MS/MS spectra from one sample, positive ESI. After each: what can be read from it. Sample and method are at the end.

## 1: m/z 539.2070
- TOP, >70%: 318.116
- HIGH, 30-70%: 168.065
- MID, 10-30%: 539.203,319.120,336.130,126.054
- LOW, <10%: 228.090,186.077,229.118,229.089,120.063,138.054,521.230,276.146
C21H35N2O14+; most likely C21H34N2O14 as [M+H]+. No structure assigned. Class: Organooxygen compounds. This scan alone may not settle the call. Retention time: 1.3 min.
Peak assignments: 539.203 C21H35N2O14+ (precursor); 336.130 C13H22NO9+; 318.116 C13H20NO8+; 276.146 C12H22NO6+; 229.118 C10H17N2O4+; 186.077 C8H12NO4+; 168.065 C8H10NO3+; 138.054 C7H8NO2+; 126.054 C6H8NO2+
Chance of each structure for C21H34N2O14 [M+H]+: CC(=O)NC1C(O)OC(CO)C(OC2OC(COC(C)=O)C(O)C(OC(C)C(=O)O)C2NC(C)=O)C1O (in silico): 0.05; (DAG)(NAM)-None, CC(=O)NC1C(OC2C(CO)OC(O)C(NC(C)=O)C2OC(C)C(=O)O)OC(COC(C)=O)C(O)C1O: 0.03; (NAG)(DAM)-None, CC(=O)NC1C(OC2C(COC(C)=O)OC(O)C(NC(C)=O)C2OC(C)C(=O)O)OC(CO)C(O)C1O: 0.03; something else: 0.89

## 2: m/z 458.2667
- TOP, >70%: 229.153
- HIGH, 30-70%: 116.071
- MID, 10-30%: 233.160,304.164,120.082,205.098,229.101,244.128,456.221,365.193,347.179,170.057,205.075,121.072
Fragments with one fitting formula: 116.071 C5H10NO2+. Retention time: 3.6 min.

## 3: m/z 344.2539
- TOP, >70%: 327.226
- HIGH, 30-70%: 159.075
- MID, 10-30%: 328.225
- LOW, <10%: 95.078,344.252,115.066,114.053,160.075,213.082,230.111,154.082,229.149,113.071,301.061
Losses from the precursor: NH3 to 327.226. Formula candidates: C17H34N3O4+, score 0.92. The first would be C17H33N3O4 as [M+H]+. Assuming C17H34N3O4+: fragments: 328.225 C16H30N3O4+, 327.226 C17H31N2O4+, 230.111 C9H16N3O4+, 160.075 C10H10NO+, 159.075 C6H11N2O3+, 154.082 C3H12N3O4+, 114.053 C5H8NO2+, 113.071 C5H9N2O+. Retention time: 4.5 min.

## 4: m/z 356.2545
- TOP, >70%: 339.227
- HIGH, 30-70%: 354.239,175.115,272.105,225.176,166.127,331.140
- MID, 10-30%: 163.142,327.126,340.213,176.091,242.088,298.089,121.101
Losses from the precursor: NH3 to 339.227. Fragments with one fitting formula: 163.142 C7H19N2O2+. Retention time: 4.6 min.

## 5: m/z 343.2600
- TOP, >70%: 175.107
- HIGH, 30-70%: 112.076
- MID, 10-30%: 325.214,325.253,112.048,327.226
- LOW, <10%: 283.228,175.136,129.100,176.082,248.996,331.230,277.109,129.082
Best ion formula, uncertain: C18H35N2O4+. This scan alone may not settle the call. Retention time: 4.7 min.
Peak assignments: 327.226 C17H31N2O4+ (CH4 lost); 283.228 C17H31O3+ (CH4N2O lost); 175.107 C7H15N2O3+; 129.100 C6H13N2O+; 112.076 C6H10NO+

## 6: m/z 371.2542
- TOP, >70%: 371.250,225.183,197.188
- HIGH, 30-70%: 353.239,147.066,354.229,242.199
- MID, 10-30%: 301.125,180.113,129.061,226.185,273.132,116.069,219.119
Losses from the precursor: NH3 to 354.229. Formula candidates: C19H35N2O5+, score 0.59. The first would be C19H34N2O5 as [M+H]+. Assuming C19H35N2O5+: main product ions: 354.229 C19H32NO5+, 353.239 C19H33N2O4+, 225.183 C14H25O2+, 197.188 C13H25O+, 147.066 C6H11O4+, 116.069 C5H10NO2+. Retention time: 4.8 min.

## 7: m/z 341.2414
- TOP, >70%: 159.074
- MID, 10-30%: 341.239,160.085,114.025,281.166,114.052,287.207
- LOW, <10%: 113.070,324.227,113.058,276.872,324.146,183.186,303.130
Best ion formula, uncertain: C18H33N2O4+. This ion alone may not settle the call. Some main peaks are unassigned, so the spectrum may be mixed. Retention time: 4.9 min.

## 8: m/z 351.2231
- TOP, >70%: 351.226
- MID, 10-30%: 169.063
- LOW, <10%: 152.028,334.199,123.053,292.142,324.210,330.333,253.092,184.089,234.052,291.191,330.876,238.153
Tentatively 5-amino-2-(dodecanoylamino)-5-oxopentanoic acid, CCCCCCCCCCCC(=O)NC(CCC(N)=O)C(=O)O or a related isomer (C17H32N2O4, [M+Na]+). Class: Carboxylic acids and derivatives. This ion alone may not settle the call. Retention time: 5.0 min.
Peak assignments: 351.226 C17H32N2NaO4+ (precursor); 334.199 C17H29NNaO4+ (NH3 lost); 324.210 C16H31NNaO4+ (HCN lost); 291.191 C16H28NaO3+ (CH4N2O lost); 123.053 C4H8N2NaO+

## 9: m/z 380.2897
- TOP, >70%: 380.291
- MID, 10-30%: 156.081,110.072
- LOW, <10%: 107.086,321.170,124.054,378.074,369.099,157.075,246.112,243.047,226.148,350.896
C21H38N3O3+; most likely C21H37N3O3 as [M+H]+. No structure assigned. Retention time: 5.3 min.

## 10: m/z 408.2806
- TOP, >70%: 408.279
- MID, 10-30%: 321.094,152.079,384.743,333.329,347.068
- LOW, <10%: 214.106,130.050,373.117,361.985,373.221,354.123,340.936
Ion formula C20H39N3NaO4+; adduct and structure open. This ion alone may not settle the call. Retention time: 5.6 min.

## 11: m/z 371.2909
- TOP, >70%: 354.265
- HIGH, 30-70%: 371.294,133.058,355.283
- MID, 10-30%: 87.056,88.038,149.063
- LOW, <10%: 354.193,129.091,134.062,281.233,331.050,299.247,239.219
Best ion formula, uncertain: C20H39N2O4+. Retention time: 6.3 min.
Peak assignments: 371.294 C20H39N2O4+ (precursor); 354.265 C20H36NO4+ (NH3 lost); 299.247 C20H31N2+ (H8O4 lost); 129.091 C7H13O2+; 88.038 C3H6NO2+; 87.056 C3H7N2O+

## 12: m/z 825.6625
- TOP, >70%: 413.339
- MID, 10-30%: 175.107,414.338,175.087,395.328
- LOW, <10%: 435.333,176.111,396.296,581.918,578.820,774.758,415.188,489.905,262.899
C46H89N4O8+; most likely C23H44N2O4 as [2M+H]+. No structure assigned. Class: Carboxylic acids and derivatives. This ion alone may not settle the call. Retention time: 6.4 min.
Peak assignments: 414.338 C27H44NO2+; 175.107 C7H15N2O3+; 175.087 C10H11N2O+

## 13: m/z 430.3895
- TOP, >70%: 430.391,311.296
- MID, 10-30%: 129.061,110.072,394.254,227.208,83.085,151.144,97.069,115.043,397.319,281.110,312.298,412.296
Best ion formula, uncertain: C25H52NO4+. This scan alone may not settle the call. Retention time: 7.0 min.

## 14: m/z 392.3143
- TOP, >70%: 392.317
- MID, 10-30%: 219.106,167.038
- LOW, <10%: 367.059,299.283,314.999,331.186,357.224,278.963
Ion formula C22H43NNaO3+; adduct and structure open. This ion alone may not settle the call. Retention time: 7.6 min.

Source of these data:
Source: Staphylococcus epidermidis
MS platform: maXis
Study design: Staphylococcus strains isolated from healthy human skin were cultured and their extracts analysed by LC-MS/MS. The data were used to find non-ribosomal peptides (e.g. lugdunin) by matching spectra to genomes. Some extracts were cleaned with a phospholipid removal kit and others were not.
Medium: Tryptic Soy Broth
Setting: healthy human skin isolate
Material: bacterial culture supernatant extract
Extract: methanol
Data set: Staphylococcus healthy skin isolates
